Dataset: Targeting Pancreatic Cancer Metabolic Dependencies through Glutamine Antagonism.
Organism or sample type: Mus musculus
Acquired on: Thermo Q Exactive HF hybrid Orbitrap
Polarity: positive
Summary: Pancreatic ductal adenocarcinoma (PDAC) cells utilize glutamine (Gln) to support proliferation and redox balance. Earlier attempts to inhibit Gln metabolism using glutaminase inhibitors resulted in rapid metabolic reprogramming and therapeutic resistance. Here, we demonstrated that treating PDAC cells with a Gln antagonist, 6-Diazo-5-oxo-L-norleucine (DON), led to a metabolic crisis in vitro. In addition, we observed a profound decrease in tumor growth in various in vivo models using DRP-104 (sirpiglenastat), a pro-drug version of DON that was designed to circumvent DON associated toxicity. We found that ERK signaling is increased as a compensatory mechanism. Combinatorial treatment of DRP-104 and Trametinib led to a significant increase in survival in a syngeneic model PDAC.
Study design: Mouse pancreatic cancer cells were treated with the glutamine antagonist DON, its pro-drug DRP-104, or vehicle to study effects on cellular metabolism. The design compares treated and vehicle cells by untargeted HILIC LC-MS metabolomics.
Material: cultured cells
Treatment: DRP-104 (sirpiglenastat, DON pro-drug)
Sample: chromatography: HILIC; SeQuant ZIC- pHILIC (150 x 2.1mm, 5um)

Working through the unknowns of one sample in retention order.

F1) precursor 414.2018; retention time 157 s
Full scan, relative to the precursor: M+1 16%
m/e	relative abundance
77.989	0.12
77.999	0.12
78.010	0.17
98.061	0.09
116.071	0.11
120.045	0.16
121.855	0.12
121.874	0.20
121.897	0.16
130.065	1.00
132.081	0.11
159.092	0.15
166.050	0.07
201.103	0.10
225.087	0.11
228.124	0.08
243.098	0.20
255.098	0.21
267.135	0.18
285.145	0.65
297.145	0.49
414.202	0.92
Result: Best ion formula, uncertain: C22H28N3O5+.
Annotated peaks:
414.202 C22H28N3O5+ precursor
267.135 C13H19N2O4+
243.098 C10H15N2O5+
228.124 C11H18NO4+
225.087 C10H13N2O4+
201.103 C12H13N2O+
159.092 C10H11N2+
132.081 C9H10N+
130.065 C9H8N+
120.045 C7H6NO+
116.071 C5H10NO2+
98.061 C5H8NO+
77.999 C4NO+

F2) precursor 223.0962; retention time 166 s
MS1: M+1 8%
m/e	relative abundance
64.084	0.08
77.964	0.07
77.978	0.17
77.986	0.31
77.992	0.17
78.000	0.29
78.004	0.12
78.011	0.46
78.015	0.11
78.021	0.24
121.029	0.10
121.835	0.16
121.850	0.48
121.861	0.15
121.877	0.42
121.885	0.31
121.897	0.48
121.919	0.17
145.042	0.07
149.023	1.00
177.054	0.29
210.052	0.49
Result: C12H15O4+; most likely C12H14O4 as [M+H]+. No structure assigned. Much of the strong signal is not assigned to this ion.

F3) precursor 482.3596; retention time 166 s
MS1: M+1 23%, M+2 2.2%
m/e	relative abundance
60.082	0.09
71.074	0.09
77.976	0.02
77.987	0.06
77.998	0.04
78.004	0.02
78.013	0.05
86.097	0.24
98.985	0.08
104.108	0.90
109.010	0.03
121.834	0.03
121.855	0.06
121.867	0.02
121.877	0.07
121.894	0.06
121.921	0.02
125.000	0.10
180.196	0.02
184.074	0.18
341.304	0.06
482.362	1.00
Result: Likely the lipid LPC O-16:0 (C24H52NO6P, [M+H]+).
Annotated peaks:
482.362 C24H53NO6P+ precursor
184.074 C5H15NO4P+
125.000 C2H6O4P+
104.108 C5H14NO+
98.985 H4O4P+
86.097 C5H12N+
77.998 C4NO+
60.082 C3H10N+

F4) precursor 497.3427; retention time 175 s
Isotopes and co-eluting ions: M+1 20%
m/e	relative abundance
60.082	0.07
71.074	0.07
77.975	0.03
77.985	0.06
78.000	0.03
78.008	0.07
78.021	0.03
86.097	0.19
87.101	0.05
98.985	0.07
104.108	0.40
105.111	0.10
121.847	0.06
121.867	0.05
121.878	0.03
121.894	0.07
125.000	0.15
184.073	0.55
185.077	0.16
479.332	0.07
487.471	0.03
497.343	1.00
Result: No confident match or formula.

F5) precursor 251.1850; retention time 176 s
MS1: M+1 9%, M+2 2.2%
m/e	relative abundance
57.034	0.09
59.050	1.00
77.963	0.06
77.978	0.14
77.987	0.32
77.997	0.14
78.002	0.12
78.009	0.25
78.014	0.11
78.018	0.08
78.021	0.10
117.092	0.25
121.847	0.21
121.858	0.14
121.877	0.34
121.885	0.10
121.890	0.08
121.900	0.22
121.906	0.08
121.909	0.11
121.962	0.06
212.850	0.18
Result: [M+H]+ of C12H26O5; best candidate, uncertain: Tetrapropylene glycol, CC(O)COC(C)COC(C)COC(C)CO. Much of the strong signal is not assigned to this ion.

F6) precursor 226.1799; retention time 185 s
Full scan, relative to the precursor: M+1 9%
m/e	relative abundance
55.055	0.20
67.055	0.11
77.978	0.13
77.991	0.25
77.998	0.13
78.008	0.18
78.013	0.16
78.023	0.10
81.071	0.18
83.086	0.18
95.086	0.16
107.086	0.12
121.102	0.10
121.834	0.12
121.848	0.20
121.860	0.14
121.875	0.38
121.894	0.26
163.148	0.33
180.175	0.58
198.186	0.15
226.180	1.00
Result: Best ion formula, uncertain: C13H24NO2+.
Annotated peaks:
226.180 C13H24NO2+ precursor
198.186 C12H24NO+ loss of CO
180.175 C12H22N+ loss of CH2O2
163.148 C12H19+ loss of CH5NO2
121.102 C9H13+
107.086 C8H11+
95.086 C7H11+
83.086 C6H11+
81.071 C6H9+
67.055 C5H7+
55.055 C4H7+

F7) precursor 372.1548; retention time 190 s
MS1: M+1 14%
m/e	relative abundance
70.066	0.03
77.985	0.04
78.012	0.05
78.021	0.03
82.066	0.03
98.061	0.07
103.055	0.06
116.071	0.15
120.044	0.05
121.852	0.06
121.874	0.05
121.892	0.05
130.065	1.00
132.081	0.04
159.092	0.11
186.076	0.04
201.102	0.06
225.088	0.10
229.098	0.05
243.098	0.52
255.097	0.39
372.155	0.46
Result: Unknown.

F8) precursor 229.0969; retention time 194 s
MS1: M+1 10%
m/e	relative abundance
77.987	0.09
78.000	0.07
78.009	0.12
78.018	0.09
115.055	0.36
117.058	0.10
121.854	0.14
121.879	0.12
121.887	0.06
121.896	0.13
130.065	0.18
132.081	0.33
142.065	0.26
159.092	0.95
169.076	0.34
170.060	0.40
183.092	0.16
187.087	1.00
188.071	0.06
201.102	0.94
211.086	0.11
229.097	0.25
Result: [M+H-H2O]+ of C13H14N2O3; best candidate, uncertain: N-Acetyltryptophan, CC(=O)NC(Cc1c[nH]c2ccccc12)C(=O)O.
Structure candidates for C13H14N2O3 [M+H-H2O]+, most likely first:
N-Acetyltryptophan, CC(=O)NC(Cc1c[nH]c2ccccc12)C(=O)O 0.65
not listed 0.35
Annotated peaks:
229.097 C13H13N2O2+ precursor
201.102 C12H13N2O+ loss of CO
188.071 C11H10NO2+ loss of C2H3N
187.087 C11H11N2O+ loss of C2H2O
183.092 C12H11N2+ loss of CH2O2
170.060 C11H8NO+ loss of C2H5NO
169.076 C11H9N2+ loss of C2H4O2
159.092 C10H11N2+ loss of C3H2O2
142.065 C10H8N+ loss of C3H5NO2
132.081 C9H10N+ loss of C4H3NO2
130.065 C9H8N+ loss of C4H5NO2
115.055 C9H7+

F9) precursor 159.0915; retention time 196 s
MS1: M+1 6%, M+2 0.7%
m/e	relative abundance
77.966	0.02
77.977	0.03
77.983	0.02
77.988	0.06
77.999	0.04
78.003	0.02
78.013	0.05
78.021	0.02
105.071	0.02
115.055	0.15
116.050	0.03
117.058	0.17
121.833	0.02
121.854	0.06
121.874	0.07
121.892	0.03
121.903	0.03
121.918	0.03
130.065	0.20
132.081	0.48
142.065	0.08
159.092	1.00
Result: C10H11N2+; most likely C10H10N2 as [M+H]+. No structure assigned. Class: Indoles and derivatives.
Structure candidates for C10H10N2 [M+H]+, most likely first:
1,2,3,4-tetrahydropyrrolo[2,3-b]indole, c1ccc2c3c([nH]c2c1)NCC3 0.21
3-(aziridin-2-yl)-1H-indole, c1ccc2c(C3CN3)c[nH]c2c1 0.10
2-(1H-indol-3-yl)ethanimine, N=CCc1c[nH]c2ccccc12 0.06
not listed 0.63
Annotated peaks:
159.092 C10H11N2+ precursor
142.065 C10H8N+ loss of NH3
132.081 C9H10N+ loss of HCN
130.065 C9H8N+ loss of CH3N
117.058 C8H7N+•
116.050 C8H6N+ loss of C2H5N
115.055 C9H7+ loss of CH4N2

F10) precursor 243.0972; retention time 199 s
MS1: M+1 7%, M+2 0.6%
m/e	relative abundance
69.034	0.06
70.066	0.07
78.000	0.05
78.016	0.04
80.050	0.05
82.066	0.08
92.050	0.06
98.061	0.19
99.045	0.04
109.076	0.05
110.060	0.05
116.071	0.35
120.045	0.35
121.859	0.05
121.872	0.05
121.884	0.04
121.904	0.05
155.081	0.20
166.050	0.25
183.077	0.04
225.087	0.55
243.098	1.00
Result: Ion formula C10H15N2O5+; adduct and structure open.
Structure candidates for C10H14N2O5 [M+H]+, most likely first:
CC(=O)NC1CN(C(C(=O)O)=C(C)CO)C1=O 0.16
CC(=O)NC1C(=O)N2C1CCC(O)C2C(=O)O (in silico) 0.03
not listed 0.81
Annotated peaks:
243.098 C10H15N2O5+ precursor
183.077 C8H11N2O3+ loss of C2H4O2
166.050 C8H8NO3+ loss of C2H7NO2
155.081 C7H11N2O2+ loss of C3H4O3
120.045 C7H6NO+
116.071 C5H10NO2+
110.060 C6H8NO+
109.076 C6H9N2+
99.045 C5H7O2+
98.061 C5H8NO+
92.050 C6H6N+
82.066 C5H8N+
80.050 C5H6N+
70.066 C4H8N+
69.034 C4H5O+

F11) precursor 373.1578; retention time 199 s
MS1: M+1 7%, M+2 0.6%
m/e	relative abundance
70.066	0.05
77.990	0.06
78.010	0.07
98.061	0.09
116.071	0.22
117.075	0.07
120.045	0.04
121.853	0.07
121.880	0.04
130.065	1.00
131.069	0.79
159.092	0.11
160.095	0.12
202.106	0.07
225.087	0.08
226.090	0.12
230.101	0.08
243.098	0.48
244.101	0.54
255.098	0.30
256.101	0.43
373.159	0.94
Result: Unknown.

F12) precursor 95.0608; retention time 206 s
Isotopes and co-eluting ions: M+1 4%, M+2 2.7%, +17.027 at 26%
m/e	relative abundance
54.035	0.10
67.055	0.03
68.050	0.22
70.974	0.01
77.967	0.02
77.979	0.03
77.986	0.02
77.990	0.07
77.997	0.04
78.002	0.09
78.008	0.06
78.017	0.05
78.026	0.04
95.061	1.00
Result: Ion formula C5H7N2+; adduct and structure open.

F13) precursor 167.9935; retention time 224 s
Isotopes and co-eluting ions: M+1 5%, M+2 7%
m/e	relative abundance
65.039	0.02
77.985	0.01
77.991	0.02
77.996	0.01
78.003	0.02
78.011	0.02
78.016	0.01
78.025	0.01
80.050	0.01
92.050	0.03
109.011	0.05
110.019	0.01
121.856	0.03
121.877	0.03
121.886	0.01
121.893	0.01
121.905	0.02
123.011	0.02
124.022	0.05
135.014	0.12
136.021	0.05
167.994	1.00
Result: [M+H]+ of C7H5NS2; best candidate, uncertain: 2-Mercaptobenzothiazole, Sc1nc2ccccc2s1.
Structure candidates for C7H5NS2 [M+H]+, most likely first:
2-Mercaptobenzothiazole, Sc1nc2ccccc2s1 0.58
not listed 0.42
Annotated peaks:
167.994 C7H6NS2+ precursor
136.021 C7H6NS+ loss of S
135.014 C7H5NS+•
124.022 C6H6NS+ loss of CS
110.019 C6H6S+•
109.011 C6H5S+ loss of CHNS
92.050 C6H6N+ loss of CS2
65.039 C5H5+

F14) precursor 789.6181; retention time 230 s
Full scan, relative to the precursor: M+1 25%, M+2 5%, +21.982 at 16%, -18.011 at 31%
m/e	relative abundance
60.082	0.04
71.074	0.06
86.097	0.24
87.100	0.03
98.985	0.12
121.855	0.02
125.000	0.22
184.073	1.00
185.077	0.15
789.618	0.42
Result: Likely the lipid PC 36:1 (C44H86NO8P, [M+H]+). The selected precursor is its M+1 isotope peak.

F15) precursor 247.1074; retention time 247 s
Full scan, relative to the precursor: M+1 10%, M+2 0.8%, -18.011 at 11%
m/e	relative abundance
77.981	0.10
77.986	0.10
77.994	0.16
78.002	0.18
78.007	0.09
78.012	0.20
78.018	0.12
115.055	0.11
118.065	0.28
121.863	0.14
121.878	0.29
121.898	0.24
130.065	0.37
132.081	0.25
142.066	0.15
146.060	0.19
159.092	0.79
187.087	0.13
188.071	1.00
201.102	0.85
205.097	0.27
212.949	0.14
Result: [M+H]+ of C13H14N2O3, probably N-Acetyltryptophan, CC(=O)NC(Cc1c[nH]c2ccccc12)C(=O)O.
Structure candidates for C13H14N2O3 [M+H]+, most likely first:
N-Acetyltryptophan, CC(=O)NC(Cc1c[nH]c2ccccc12)C(=O)O 0.82
not listed 0.18
Annotated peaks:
205.097 C11H13N2O2+ loss of C2H2O
201.102 C12H13N2O+ loss of CH2O2
188.071 C11H10NO2+ (piece *C(Cc1c[nH]c2ccccc12)C(=O)O)
187.087 C11H11N2O+ loss of C2H4O2
159.092 C10H11N2+ tryptophan immonium
146.060 C9H8NO+
142.066 C10H8N+
132.081 C9H10N+ (piece *Cc1c[nH]c2ccccc12)
130.065 C9H8N+ indolylmethyl (quinolinium)
118.065 C8H8N+ (piece *c1c[nH]c2ccccc12)
115.055 C9H7+

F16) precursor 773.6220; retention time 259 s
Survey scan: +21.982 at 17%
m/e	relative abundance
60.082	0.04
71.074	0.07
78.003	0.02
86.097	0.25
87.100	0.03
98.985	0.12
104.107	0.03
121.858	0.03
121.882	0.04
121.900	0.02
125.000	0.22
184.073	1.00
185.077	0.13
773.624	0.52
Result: Likely the lipid PC O-36:2 (C44H86NO7P, [M+H]+). The selected precursor is its M+1 isotope peak.

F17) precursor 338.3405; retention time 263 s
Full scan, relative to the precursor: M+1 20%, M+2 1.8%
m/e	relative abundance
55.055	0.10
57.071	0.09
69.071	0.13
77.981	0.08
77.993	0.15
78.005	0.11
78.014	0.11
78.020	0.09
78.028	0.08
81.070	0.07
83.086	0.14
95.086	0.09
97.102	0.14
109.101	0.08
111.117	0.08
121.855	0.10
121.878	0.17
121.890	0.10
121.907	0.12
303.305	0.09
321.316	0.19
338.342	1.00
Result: Tentatively the lipid FA 22:1 amide (C22H43NO, [M+H]+).
Annotated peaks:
338.342 C22H44NO+ precursor
321.316 C22H41O+ loss of NH3
111.117 C8H15+
109.101 C8H13+
97.102 C7H13+
95.086 C7H11+
83.086 C6H11+
81.070 C6H9+
69.071 C5H9+
57.071 C4H9+
55.055 C4H7+

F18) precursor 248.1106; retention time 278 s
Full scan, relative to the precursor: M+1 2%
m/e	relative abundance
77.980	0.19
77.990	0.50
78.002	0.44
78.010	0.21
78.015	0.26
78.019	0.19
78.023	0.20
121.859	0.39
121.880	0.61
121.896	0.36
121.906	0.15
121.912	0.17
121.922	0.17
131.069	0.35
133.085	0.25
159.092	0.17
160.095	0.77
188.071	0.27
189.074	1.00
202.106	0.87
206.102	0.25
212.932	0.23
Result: Precursor loses C2H2O to 206.102, CH2O2 to 202.106.

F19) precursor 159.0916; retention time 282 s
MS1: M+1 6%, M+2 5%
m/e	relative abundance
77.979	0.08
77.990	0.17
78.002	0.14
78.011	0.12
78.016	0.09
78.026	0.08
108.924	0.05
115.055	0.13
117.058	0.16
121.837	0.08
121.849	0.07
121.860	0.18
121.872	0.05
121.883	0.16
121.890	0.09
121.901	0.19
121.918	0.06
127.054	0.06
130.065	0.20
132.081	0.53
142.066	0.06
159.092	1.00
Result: Best ion formula, uncertain: C10H11N2+.

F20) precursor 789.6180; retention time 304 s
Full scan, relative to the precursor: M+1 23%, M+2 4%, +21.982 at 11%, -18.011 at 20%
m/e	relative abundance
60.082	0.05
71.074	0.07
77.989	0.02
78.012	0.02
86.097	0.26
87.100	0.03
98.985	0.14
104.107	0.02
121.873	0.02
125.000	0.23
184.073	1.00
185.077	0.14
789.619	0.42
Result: Likely the lipid PC 36:1 (C44H86NO8P, [M+H]+). The selected precursor is its M+1 isotope peak.

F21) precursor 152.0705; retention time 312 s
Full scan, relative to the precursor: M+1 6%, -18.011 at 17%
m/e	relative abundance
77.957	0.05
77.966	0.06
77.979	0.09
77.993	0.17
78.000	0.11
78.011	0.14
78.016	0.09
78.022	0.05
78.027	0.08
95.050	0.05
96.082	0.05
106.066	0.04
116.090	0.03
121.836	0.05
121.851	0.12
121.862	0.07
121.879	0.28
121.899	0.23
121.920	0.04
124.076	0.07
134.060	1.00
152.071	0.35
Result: C8H10NO2+; most likely C8H9NO2 as [M+H]+. No structure assigned.
Structure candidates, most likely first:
pyridoxine, Cc1ncc(CO)c(CO)c1O as [M+H-H2O]+ 0.16
N-Methylanthranilic Acid, CNc1ccccc1C(=O)O as [M+H]+ 0.05
2-Amino-3-methylbenzoic acid, Cc1cccc(C(=O)O)c1N as [M+H]+ 0.04
not listed 0.75
Annotated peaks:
152.071 C8H10NO2+ precursor
134.060 C8H8NO+ loss of H2O
124.076 C7H10NO+ loss of CO
106.066 C7H8N+ loss of CH2O2
96.082 C6H10N+ loss of C2O2
95.050 C6H7O+ loss of C2H3NO

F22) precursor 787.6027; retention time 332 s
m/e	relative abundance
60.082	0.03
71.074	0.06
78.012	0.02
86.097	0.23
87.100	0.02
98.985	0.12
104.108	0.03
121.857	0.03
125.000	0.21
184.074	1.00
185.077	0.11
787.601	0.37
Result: Ion formula C44H85NO8P+; adduct and structure open. The selected precursor is its M+1 isotope peak.
